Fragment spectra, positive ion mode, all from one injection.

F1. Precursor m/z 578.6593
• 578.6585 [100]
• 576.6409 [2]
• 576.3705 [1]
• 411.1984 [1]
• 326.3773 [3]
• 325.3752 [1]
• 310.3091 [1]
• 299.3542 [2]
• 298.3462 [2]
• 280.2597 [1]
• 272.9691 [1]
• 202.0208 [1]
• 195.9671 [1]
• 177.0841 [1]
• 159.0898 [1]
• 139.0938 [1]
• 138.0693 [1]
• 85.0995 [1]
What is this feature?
Tentative composition C40H84N+. RT = 545 s

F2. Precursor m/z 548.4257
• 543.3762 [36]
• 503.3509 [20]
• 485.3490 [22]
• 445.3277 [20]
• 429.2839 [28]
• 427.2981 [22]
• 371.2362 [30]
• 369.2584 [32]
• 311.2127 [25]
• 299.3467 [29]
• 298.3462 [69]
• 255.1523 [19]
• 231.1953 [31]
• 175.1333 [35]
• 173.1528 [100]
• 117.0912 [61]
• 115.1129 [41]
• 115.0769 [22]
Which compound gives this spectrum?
No confident match or formula. RT = 488 s

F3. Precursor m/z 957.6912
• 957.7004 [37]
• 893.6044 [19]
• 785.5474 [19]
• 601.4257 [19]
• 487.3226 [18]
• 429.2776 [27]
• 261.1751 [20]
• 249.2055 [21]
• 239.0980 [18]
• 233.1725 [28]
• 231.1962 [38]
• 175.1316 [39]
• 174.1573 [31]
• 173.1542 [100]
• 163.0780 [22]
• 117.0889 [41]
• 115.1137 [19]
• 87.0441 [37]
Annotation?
Fragments with one fitting formula: 87.0441 C4H7O2+. RT = 572 s

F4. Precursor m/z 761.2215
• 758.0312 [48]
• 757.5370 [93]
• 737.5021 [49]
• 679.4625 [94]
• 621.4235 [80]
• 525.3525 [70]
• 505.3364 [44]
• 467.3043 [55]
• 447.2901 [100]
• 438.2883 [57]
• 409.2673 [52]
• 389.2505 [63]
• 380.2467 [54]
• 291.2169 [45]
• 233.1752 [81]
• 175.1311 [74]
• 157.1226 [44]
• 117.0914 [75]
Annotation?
Fragments with one fitting formula: 117.0914 C6H13O2+. RT = 566 s

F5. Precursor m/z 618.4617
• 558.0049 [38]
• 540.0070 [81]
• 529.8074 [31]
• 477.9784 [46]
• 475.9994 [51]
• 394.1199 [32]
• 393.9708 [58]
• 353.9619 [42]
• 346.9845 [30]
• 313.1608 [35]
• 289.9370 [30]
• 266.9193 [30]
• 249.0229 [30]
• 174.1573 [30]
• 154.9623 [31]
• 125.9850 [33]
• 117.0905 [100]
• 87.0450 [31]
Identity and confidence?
Fragments with one fitting formula: 87.0450 C4H7O2+. RT = 519 s

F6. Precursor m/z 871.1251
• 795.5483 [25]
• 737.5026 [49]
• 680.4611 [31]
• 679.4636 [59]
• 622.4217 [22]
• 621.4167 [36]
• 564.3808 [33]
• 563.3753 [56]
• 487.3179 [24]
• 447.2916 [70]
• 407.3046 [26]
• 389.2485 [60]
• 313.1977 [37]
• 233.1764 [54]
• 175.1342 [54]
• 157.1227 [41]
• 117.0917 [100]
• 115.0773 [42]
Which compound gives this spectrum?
Fragments with one fitting formula: 157.1227 C9H17O2+, 117.0917 C6H13O2+. RT = 533 s

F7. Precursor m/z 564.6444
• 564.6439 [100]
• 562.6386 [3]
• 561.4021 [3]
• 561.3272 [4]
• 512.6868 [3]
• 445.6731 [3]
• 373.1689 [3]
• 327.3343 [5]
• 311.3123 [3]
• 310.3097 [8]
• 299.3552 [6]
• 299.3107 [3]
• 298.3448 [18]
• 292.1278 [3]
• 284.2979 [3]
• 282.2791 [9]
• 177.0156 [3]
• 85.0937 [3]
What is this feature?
Tentative composition C39H82N+. RT = 532 s

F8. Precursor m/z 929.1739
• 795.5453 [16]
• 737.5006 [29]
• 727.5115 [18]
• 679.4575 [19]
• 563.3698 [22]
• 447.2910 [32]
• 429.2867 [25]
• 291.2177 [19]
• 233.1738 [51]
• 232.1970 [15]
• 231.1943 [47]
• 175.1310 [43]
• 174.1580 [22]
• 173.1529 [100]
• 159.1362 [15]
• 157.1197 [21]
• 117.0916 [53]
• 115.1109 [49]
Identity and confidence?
Fragments with one fitting formula: 117.0916 C6H13O2+. RT = 551 s

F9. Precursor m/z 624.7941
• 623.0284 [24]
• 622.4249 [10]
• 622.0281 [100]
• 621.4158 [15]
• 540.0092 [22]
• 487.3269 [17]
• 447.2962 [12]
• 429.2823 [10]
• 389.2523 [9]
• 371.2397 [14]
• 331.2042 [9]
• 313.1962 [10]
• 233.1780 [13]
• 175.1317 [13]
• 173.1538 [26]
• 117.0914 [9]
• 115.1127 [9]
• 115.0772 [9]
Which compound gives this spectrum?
Fragments with one fitting formula: 117.0914 C6H13O2+, 115.1127 C7H15O+. RT = 551 s

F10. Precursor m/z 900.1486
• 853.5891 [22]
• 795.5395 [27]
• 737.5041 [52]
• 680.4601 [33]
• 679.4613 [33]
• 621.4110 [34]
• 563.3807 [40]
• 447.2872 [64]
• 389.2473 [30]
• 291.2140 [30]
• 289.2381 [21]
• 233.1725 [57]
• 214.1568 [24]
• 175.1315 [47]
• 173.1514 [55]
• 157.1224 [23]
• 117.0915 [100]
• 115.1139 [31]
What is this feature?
Fragments with one fitting formula: 117.0915 C6H13O2+. RT = 543 s

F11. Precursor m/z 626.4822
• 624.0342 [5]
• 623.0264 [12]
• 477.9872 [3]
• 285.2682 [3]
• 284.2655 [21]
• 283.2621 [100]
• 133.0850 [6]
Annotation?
Tentatively CCCCCCCCCCCCCCCC(=O)OCCOCCOCCOCCOCCOCCOCCOCCO or a related isomer (C32H64O10, [M+NH4]+). Likely class: Fatty Acyls. Confidence 0.66. RT = 449 s.
Structure candidates for C32H64O10 [M+NH4]+, most likely first: 0.66 CCCCCCCCCCCCCCCC(=O)OCCOCCOCCOCCOCCOCCOCCOCCO | 0.34 none of these

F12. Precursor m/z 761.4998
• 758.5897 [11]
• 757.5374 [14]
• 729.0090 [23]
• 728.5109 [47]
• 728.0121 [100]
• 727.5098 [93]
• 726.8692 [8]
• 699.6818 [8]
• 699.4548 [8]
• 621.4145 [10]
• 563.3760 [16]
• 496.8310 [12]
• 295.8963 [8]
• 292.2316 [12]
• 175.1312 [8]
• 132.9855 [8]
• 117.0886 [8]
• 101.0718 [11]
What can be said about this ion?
Mass differences fit H2S to 727.5098. Fragments with one fitting formula: 101.0718 C4H9N2O+. RT = 552 s

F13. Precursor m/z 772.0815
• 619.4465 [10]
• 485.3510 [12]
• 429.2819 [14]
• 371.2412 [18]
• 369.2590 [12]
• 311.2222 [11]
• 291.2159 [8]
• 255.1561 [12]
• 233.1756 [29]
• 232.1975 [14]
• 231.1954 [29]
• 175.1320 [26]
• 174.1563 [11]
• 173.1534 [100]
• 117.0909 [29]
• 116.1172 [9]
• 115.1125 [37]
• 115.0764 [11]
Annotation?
Fragments with one fitting formula: 115.1125 C7H15O+, 115.0764 C6H11O2+. RT = 567 s

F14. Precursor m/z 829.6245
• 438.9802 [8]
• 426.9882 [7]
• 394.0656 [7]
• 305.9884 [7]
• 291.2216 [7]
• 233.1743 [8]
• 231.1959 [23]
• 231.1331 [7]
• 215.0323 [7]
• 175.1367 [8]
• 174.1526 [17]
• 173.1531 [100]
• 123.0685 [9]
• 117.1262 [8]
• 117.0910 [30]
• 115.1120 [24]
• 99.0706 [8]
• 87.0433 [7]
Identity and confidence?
Tentative composition C43H89O14+. Confidence 0.60. RT = 446 s.
Structure candidates for C43H88O14 [M+H]+, most likely first: 0.20 CCCCOC(C)COC(C)COC(C)COC(C)COC(C)COC(C)COC(C)COC(C)COC(C)COC(C)COC(C)COC(C)COC(C)CO | 0.11 CCCCOCCCOCCCOCCCOCCCOCCCOCCCOCCCOCCCOCCCOCCCOCCCOCCCOCCCO | 0.69 none of these

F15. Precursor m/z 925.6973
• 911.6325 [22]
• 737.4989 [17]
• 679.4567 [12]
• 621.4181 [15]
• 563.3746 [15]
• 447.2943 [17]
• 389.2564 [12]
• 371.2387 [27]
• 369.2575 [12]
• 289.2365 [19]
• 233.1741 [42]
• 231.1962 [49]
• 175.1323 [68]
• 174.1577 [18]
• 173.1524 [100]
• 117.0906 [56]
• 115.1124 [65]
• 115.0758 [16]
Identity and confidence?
Fragments with one fitting formula: 115.1124 C7H15O+, 115.0758 C6H11O2+. RT = 551 s

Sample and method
Organism or sample type: Homo sapiens
MS platform: maXis
Treatment: immunosuppressant therapy after organ transplant
Material: axilla skin swab
Extract: methanol 100%
Time: lab visit
Method: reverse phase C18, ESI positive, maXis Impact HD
Clinical group: transplant recipients, chronic illness
Side: Right
Study: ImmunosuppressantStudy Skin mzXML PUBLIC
